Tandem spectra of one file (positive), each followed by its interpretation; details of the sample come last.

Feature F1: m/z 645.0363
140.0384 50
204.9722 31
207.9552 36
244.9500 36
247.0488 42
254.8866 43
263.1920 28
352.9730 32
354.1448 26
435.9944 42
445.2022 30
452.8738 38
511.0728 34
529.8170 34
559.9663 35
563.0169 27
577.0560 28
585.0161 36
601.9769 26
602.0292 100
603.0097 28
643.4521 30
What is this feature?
Precursor loses HNCO to 602.0292, C2H4O2 to 585.0161. Retention 2.1 min.

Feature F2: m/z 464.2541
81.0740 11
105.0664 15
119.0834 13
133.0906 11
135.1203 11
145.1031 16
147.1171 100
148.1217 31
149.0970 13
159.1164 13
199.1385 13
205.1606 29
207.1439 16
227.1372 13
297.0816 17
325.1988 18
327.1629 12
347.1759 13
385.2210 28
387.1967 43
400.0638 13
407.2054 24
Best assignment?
Fragments with one fitting formula: 159.1164 C12H15+, 147.1171 C11H15+. Retention 4.9 min.

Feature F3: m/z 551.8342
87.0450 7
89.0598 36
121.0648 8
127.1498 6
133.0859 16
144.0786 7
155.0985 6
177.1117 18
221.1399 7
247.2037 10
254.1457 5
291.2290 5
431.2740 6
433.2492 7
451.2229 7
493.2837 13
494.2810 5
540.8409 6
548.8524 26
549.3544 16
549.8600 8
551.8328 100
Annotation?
Fragments with one fitting formula: 89.0598 C4H9O2+. Often a marker: 89.0598 (polyethylene glycol unit); isomers are possible. Retention 6.3 min.

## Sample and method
Sample origin: Homo sapiens
Mass spectrometer: maXis
Study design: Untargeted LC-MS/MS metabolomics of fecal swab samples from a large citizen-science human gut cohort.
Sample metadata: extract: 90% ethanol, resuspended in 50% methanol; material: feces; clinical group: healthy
Data set: AmericanGut3K dataset
Keywords: Fecal
MassIVE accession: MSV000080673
